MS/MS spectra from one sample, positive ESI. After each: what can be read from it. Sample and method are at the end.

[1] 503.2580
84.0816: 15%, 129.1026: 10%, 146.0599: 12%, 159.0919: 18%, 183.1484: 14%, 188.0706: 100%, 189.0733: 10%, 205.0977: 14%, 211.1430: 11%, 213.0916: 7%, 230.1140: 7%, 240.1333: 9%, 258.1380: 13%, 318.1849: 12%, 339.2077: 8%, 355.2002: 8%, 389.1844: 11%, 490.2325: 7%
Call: Small ions: 159.0919 C10H11N2+, 129.1026 C6H13N2O+, 84.0816 C5H10N+. Commonly read as 159.0919 (tryptophan immonium), though other structures fit. It comes off at 162 s.

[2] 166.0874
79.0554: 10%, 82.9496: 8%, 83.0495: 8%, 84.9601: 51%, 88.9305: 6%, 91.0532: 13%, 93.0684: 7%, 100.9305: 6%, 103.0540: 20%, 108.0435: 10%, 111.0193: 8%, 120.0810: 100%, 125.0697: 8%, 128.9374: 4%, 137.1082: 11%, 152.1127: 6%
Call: Likely Phenylalanine, NC(Cc1ccccc1)C(=O)O (C9H11NO2, [M+H]+). A better scan would help confirm this. It comes off at 162 s.
Possible structures for C9H11NO2 [M+H]+ (probability): Phenylalanine, NC(Cc1ccccc1)C(=O)O 0.71 | something else 0.29
Fragment ions: 83.0495 C5H7O+ (loss of C4H5NO) | 103.0540 C8H7+ (loss of CH5NO2) | 108.0435 C6H6NO+ (loss of C3H6O) | 120.0810 C8H10N+ phenylalanine immonium

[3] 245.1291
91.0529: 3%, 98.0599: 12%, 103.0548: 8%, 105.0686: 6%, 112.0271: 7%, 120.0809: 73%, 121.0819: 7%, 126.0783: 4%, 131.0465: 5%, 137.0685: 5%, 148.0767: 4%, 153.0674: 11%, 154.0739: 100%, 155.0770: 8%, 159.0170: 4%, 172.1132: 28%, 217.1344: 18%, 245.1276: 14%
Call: Likely cyclo(L-Phe-D-Pro), O=C1NC(Cc2ccccc2)C(=O)N2CCCC12 or a close isomer (C14H16N2O2, [M+H]+). It comes off at 163 s.
Possible structures for C14H16N2O2 [M+H]+ (probability): cyclo(L-Phe-D-Pro), O=C1NC(Cc2ccccc2)C(=O)N2CCCC12 0.83 | something else 0.17
Fragment ions: 98.0599 C5H8NO+ (loss of C9H9NO) | 103.0548 C8H7+ (loss of C6H10N2O2) | 120.0809 C8H10N+ (loss of C6H7NO2) | 154.0739 C7H10N2O2+• | 217.1344 C13H17N2O+ (loss of CO) | 245.1276 C14H17N2O2+ precursor

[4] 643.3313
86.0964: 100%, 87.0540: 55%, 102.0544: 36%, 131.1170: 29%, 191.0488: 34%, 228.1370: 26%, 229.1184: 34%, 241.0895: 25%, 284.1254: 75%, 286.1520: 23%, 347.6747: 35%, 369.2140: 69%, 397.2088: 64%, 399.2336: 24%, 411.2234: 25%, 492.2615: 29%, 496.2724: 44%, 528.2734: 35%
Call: Small ions: 102.0544 C4H8NO2+, 86.0964 C5H12N+. Commonly read as 86.0964 (leucine or isoleucine immonium), though other structures fit. It comes off at 166 s.

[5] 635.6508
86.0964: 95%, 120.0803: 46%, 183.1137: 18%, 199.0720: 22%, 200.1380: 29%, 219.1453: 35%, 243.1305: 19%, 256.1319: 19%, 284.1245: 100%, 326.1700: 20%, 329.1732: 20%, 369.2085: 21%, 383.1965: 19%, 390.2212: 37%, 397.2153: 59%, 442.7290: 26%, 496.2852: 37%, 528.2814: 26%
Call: Small ions: 120.0803 C8H10N+, 86.0964 C5H12N+. Commonly read as 120.0803 (phenylalanine immonium), 86.0964 (leucine or isoleucine immonium), though other structures fit. It comes off at 168 s.

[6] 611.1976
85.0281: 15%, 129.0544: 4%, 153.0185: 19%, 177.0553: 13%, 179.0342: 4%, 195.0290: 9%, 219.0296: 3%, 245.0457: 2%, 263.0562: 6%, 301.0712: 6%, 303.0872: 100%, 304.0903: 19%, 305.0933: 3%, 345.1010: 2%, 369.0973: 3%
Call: Tentatively Hesperidin, COc1ccc(C2CC(=O)c3c(O)cc(OC4OC(COC5OC(C)C(O)C(O)C5O)C(O)C(O)C4O)cc3O2)cc1O or a related isomer (C28H34O15, [M+H]+). It comes off at 171 s.
Possible structures for C28H34O15 [M+H]+ (probability): Hesperidin, COc1ccc(C2CC(=O)c3c(O)cc(OC4OC(COC5OC(C)C(O)C(O)C5O)C(O)C(O)C4O)cc3O2)cc1O 0.52 | Neohesperidin, COc1ccc(C2CC(=O)c3c(O)cc(OC4OC(CO)C(O)C(O)C4OC4OC(C)C(O)C(O)C4O)cc3O2)cc1O 0.15 | something else 0.33
Fragment ions: 85.0281 C4H5O2+ | 129.0544 C6H9O3+ | 153.0185 C7H5O4+ | 177.0553 C10H9O3+ | 195.0290 C9H7O5+ | 263.0562 C13H11O6+ | 301.0712 C16H13O6+ | 303.0872 C16H15O6+

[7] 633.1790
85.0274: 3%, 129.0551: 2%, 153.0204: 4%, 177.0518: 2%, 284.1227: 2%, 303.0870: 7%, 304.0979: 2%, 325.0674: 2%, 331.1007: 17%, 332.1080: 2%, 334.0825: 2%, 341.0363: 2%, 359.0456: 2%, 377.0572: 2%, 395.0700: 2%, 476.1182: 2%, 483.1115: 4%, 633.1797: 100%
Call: Likely Hesperidin, COc1ccc(C2CC(=O)c3c(O)cc(OC4OC(COC5OC(C)C(O)C(O)C5O)C(O)C(O)C4O)cc3O2)cc1O or a close isomer (C28H34O15, [M+Na]+). Class: Flavonoids. It comes off at 171 s.
Possible structures for C28H34O15 [M+Na]+ (probability): Hesperidin, COc1ccc(C2CC(=O)c3c(O)cc(OC4OC(COC5OC(C)C(O)C(O)C5O)C(O)C(O)C4O)cc3O2)cc1O 0.29 | Neohesperidin, COc1ccc(C2CC(=O)c3c(O)cc(OC4OC(CO)C(O)C(O)C4OC4OC(C)C(O)C(O)C4O)cc3O2)cc1O 0.10 | COc1cc(C2CC(=O)c3c(O)cc(OC4OC(CO)C(O)C(O)C4OC4OC(C)C(O)C(O)C4O)cc3O2)ccc1O 0.04 | something else 0.57
Fragment ions: 129.0551 C6H9O3+ | 177.0518 C8H10NaO3+ | 303.0870 C16H15O6+ | 325.0674 C16H14NaO6+ | 359.0456 C10H15O14+ | 377.0572 C10H17O15+ | 476.1182 C19H24O14+• | 633.1797 C28H34NaO15+ precursor

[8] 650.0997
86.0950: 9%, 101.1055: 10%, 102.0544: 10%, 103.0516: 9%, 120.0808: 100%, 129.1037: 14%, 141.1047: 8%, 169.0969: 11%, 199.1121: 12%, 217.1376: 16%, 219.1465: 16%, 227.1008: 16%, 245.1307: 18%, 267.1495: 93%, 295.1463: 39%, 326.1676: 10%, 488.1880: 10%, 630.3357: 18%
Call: Small ions: 120.0808 C8H10N+, 102.0544 C4H8NO2+. Commonly read as 120.0808 (phenylalanine immonium), though other structures fit. It comes off at 175 s.

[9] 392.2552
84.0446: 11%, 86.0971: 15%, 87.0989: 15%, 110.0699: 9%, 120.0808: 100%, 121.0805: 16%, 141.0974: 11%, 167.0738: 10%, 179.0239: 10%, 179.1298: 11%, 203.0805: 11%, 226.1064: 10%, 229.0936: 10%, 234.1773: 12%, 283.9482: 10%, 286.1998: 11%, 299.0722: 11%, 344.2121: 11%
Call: Tentative composition C21H34N3O4+. It comes off at 178 s.
Possible structures for C21H33N3O4 [M+H]+ (probability): Phe-Ile-Ile, CCC(C)C(NC(=O)C(NC(=O)C(N)Cc1ccccc1)C(C)CC)C(=O)O 0.21 | Leu-Phe-Leu, CC(C)CC(N)C(=O)NC(Cc1ccccc1)C(=O)NC(CC(C)C)C(=O)O 0.08 | Phe-Ile-Leu, CCC(C)C(NC(=O)C(N)Cc1ccccc1)C(=O)NC(CC(C)C)C(=O)O 0.07 | Phe-Leu-Ile, CCC(C)C(NC(=O)C(CC(C)C)NC(=O)C(N)Cc1ccccc1)C(=O)O 0.06 | Ile-Phe-Ile, CCC(C)C(N)C(=O)NC(Cc1ccccc1)C(=O)NC(C(=O)O)C(C)CC 0.05 | something else 0.53
Fragment ions: 84.0446 C4H6NO+ | 86.0971 C5H12N+ | 120.0808 C8H10N+ | 179.1298 C11H17NO+• | 203.0805 C11H11N2O2+ (loss of C10H23NO2) | 226.1064 C11H16NO4+ (loss of C10H18N2) | 286.1998 C15H28NO4+ (loss of C6H6N2)

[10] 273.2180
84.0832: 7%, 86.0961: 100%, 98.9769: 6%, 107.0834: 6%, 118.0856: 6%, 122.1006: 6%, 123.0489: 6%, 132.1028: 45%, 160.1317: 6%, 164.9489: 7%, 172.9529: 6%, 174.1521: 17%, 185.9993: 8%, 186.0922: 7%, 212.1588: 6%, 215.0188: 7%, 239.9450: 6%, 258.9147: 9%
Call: Tentative composition C14H29N2O3+. It comes off at 182 s.
Possible structures for C14H28N2O3 [M+H]+ (probability): 2-(heptylcarbamoylamino)-4-methylpentanoic acid, CCCCCCCNC(=O)NC(CC(C)C)C(=O)O 0.05 | 2-(heptan-2-ylcarbamoylamino)hexanoic acid, CCCCCC(C)NC(=O)NC(CCCC)C(=O)O 0.04 | 4-methyl-2-(5-methylhexylcarbamoylamino)pentanoic acid, CC(C)CCCCNC(=O)NC(CC(C)C)C(=O)O 0.04 | 2-(heptan-2-ylcarbamoylamino)-4-methylpentanoic acid, CCCCCC(C)NC(=O)NC(CC(C)C)C(=O)O 0.04 | 2-(4-methylhexan-2-ylcarbamoylamino)hexanoic acid, CCCCC(NC(=O)NC(C)CC(C)CC)C(=O)O 0.04 | something else 0.79
Fragment ions: 86.0961 C5H12N+ (loss of C9H17NO3) | 118.0856 C5H12NO2+ (loss of C9H17NO) | 132.1028 C6H14NO2+ (loss of C8H15NO)

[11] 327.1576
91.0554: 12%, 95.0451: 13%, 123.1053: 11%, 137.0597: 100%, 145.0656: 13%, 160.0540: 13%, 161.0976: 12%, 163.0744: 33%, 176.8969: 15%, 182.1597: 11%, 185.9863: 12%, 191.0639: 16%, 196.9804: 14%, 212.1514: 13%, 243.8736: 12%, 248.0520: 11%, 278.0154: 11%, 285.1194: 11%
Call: Tentative composition C18H24NaO4+. Much of the strong signal is not assigned to this ion. It comes off at 185 s.

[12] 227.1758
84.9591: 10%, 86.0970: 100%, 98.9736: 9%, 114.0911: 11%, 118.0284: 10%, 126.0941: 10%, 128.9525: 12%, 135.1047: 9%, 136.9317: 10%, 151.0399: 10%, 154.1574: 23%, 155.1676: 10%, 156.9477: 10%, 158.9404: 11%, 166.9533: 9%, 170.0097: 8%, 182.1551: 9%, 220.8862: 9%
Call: Tentative composition C12H23N2O2+. It comes off at 191 s.
Possible structures for C12H22N2O2 [M+H]+ (probability): Crotetamide, CC=CC(=O)N(CC)C(CC)C(=O)N(C)C 0.30 | Cyclo-(Leu-Ile), CCC(C)C1N=C(O)C(CC(C)C)N=C1O 0.18 | Cyclo(L-leucyl-leucyl), CC(C)CC1NC(=O)C(CC(C)C)NC1=O 0.05 | something else 0.47
Fragment ions: 86.0970 C5H12N+ (loss of C7H11NO2) | 114.0911 C6H12NO+ (loss of C6H11NO)

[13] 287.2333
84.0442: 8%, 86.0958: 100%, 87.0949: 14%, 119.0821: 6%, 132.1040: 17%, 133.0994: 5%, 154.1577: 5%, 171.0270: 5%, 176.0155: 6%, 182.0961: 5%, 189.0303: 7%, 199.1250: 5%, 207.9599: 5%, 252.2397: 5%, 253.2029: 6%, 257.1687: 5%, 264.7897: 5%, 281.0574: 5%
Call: Tentative composition C15H31N2O3+. Class: Carboxylic acids and derivatives. It comes off at 196 s.
Possible structures for C15H30N2O3 [M+H]+ (probability): CCC(C)C(NC(=O)NC(C)CCCC(C)C)C(=O)O 0.30 | 4-methyl-2-(octan-2-ylcarbamoylamino)pentanoic acid, CCCCCCC(C)NC(=O)NC(CC(C)C)C(=O)O 0.06 | 4-methyl-2-(octylcarbamoylamino)pentanoic acid, CCCCCCCCNC(=O)NC(CC(C)C)C(=O)O 0.05 | something else 0.59
Fragment ions: 84.0442 C4H6NO+ | 86.0958 C5H12N+ | 119.0821 C4H11N2O2+ (loss of C11H20O)

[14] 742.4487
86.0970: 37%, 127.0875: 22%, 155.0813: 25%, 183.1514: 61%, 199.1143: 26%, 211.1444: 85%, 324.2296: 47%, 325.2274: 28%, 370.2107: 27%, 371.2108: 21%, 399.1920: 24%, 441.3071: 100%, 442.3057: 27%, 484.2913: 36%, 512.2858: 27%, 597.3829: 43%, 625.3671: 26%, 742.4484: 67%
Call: Tentatively CCC(C)C(NC(=O)C(NC(=O)C1CCCN1C(=O)C(Cc1ccccc1)NC(=O)C1CCCN1C(=O)CN)C(C)CC)C(=O)NC(C(=O)O)C(C)C or a related isomer (C38H59N7O8, [M+H]+). A better scan would help confirm this. It comes off at 200 s.
Possible structures for C38H59N7O8 [M+H]+ (probability): CCC(C)C(NC(=O)C(NC(=O)C1CCCN1C(=O)C(Cc1ccccc1)NC(=O)C1CCCN1C(=O)CN)C(C)CC)C(=O)NC(C(=O)O)C(C)C 0.38 | CCC(C)C(NC(=O)C1CCCN1C(=O)C(Cc1ccccc1)NC(=O)C1CCCN1C(=O)CN)C(=O)NC(CC(C)C)C(=O)NC(C(=O)O)C(C)C 0.11 | something else 0.51
Fragment ions: 86.0970 C5H12N+ | 127.0875 C6H11N2O+ | 155.0813 C7H11N2O2+ | 211.1444 C11H19N2O2+ | 325.2274 C21H29N2O+ | 371.2108 C25H27N2O+ | 441.3071 C22H41N4O5+ | 442.3057 C26H40N3O3+ | 512.2858 C27H38N5O5+ | 742.4484 C38H60N7O8+ precursor

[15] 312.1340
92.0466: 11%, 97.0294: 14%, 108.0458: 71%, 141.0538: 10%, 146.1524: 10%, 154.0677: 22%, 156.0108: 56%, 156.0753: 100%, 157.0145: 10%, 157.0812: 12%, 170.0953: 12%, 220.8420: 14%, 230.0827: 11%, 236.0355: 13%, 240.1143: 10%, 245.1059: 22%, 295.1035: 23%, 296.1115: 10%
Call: The ion is C17H18N3O3+. A better scan would help confirm this. It comes off at 202 s.

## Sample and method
Organism or sample type: Bifidobacterium breve
MS platform: maXis
Study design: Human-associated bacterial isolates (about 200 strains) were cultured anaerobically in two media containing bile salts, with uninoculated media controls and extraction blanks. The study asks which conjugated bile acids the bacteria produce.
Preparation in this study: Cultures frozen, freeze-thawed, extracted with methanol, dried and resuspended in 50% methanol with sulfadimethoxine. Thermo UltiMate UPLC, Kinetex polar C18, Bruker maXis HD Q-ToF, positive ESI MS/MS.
Medium: fecal culture medium with bile salts
Material: bacterial culture
Time: 72 h anaerobic incubation
Strain: Bifidobacterium breve EX336960VC19
Extract: methanol
Method: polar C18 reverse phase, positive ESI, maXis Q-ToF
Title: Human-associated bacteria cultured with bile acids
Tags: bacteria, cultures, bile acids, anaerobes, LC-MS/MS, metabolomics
